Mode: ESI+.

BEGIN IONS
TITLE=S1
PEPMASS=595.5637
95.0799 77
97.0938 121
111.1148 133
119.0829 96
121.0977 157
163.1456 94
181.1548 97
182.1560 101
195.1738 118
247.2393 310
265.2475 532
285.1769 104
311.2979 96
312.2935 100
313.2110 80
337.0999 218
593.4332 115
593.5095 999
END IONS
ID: Ion formula probably C38H75O4+. Some main peaks are unassigned, so the spectrum may be mixed. Retention time: 760 s.

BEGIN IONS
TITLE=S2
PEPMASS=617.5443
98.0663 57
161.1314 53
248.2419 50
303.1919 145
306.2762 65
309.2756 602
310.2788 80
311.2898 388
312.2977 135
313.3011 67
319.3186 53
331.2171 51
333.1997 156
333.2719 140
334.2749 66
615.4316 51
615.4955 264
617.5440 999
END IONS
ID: Possibly a dimer of the ion at 309.2756. Small ions: 161.1314 C12H17+. Formula: undetermined. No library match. Retention time: 744 s.

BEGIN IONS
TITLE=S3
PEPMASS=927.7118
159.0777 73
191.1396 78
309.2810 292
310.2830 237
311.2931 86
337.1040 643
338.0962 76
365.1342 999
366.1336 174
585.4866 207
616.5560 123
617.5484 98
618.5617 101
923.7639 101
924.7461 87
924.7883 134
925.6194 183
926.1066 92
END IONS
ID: Ion formula probably C52H100N2O9P+. Retention time: 784 s.

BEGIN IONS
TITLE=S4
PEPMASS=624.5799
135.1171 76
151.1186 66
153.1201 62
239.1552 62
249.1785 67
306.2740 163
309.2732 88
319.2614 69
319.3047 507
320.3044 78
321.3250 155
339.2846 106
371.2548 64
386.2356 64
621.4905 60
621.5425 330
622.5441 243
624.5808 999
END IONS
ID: Small ions: 135.1171 C10H15+. Formula: undetermined. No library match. Retention time: 778 s.

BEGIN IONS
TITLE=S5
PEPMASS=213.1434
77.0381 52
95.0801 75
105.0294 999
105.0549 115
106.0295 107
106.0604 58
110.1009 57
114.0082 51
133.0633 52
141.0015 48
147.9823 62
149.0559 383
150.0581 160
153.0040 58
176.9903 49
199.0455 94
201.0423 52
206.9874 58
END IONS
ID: Formula: undetermined. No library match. Retention time: 268 s.

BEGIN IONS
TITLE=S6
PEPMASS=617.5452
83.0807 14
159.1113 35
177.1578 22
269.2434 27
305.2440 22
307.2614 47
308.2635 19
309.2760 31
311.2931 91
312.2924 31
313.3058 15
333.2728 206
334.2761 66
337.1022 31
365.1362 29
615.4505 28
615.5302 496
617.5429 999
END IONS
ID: Ion formula probably C38H74NaO4+. Another ion of the same compound would help confirm this. Retention time: 786 s.

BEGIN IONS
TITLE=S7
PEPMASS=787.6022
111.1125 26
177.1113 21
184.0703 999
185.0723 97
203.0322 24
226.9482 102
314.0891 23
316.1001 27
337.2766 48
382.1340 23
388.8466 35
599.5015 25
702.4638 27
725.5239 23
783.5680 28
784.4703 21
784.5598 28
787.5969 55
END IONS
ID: Ion formula C44H85NO8P+; adduct and structure open. The selected precursor is its M+1 isotope peak. Retention time: 795 s.

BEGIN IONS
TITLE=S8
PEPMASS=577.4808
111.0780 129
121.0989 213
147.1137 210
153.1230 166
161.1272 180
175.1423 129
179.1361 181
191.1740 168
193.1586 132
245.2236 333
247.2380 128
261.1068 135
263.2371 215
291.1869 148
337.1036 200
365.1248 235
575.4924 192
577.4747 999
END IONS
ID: Formula: undetermined. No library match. Retention time: 781 s.

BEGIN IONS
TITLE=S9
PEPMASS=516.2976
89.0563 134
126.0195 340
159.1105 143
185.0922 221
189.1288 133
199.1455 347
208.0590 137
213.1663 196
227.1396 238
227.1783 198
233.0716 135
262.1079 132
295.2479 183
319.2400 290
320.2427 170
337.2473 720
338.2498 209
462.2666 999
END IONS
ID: Mass differences fit 3 H2O to 462.2666. [M+H]+ of C26H45NO7S; a weak lead is Taurocholic acid, CC(CCC(=O)NCCS(=O)(=O)O)C1CCC2C3C(O)CC4CC(O)CCC4(C)C3CC(O)C12C or something close to it. Likely class: Steroids and steroid derivatives. Retention time: 280 s.

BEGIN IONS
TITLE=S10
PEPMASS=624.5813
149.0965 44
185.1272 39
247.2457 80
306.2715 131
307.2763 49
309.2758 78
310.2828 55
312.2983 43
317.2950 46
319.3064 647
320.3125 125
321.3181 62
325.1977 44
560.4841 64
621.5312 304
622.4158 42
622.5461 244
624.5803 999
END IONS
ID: Ion formula probably C41H74N3O+. Some main peaks are unassigned, so the spectrum may be mixed. Retention time: 745 s.

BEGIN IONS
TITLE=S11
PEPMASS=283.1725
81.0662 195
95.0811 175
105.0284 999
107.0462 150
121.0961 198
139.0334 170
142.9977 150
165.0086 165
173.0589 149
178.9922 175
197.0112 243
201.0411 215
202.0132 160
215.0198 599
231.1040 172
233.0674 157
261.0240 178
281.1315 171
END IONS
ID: Small ions: 121.0961 C4H13N2O2+. Formula: undetermined. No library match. Retention time: 175 s.

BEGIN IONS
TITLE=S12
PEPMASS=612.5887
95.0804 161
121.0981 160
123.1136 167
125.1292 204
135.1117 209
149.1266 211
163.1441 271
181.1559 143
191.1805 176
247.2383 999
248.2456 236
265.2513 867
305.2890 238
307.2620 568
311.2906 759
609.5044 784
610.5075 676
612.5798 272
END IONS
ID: Ion formula probably C38H78NO4+. Some main peaks are unassigned, so the spectrum may be mixed. Retention time: 782 s.

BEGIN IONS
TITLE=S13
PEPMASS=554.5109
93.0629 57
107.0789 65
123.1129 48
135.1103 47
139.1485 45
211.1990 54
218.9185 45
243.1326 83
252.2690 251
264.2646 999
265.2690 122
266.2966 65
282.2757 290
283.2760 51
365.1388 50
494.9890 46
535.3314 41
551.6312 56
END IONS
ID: Ion formula probably C34H68NO4+. Some main peaks are unassigned, so the spectrum may be mixed. Retention time: 701 s.

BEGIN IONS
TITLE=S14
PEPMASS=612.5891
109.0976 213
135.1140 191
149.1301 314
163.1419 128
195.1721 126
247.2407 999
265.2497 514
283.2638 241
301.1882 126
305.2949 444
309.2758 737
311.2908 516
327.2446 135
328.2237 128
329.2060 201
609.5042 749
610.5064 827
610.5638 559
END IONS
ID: [M+NH4]+ of C38H74O4; a weak lead is FAHFA 38:0, CCCCCCCCCCCCCCCCCCCC(=O)OC(CCCCCCCCC)CCCCCCCC(=O)O or something close to it. Some main peaks are unassigned, so the spectrum may be mixed. Retention time: 748 s.

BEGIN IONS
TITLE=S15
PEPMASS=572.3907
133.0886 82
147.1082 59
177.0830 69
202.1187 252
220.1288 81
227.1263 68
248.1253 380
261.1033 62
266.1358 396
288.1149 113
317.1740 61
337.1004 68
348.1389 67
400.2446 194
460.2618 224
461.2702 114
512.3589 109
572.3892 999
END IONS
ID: Formula: undetermined. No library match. Retention time: 585 s.

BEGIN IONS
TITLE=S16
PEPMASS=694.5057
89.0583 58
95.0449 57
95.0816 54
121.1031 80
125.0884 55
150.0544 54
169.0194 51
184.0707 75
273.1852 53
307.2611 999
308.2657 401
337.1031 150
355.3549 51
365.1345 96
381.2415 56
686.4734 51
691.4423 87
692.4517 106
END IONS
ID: Ion formula probably C34H73NNaO11+. Another ion of the same compound would help confirm this. Retention time: 495 s.

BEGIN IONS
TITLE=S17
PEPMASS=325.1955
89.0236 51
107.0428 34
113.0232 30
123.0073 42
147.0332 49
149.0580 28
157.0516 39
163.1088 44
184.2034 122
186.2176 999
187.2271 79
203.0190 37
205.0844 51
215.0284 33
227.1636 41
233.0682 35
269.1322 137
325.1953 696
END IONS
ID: Mass differences fit C4H8 to 269.1322. Small ions: 89.0236 C3H5O3+. Formula: undetermined. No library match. Retention time: 464 s.

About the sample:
Species: Homo sapiens
MS platform: maXis
Study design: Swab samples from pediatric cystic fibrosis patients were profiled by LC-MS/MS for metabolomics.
Method: maXis LC-MS/MS
Clinical group: pediatric cystic fibrosis
Project: Pediatric CF samples
MassIVE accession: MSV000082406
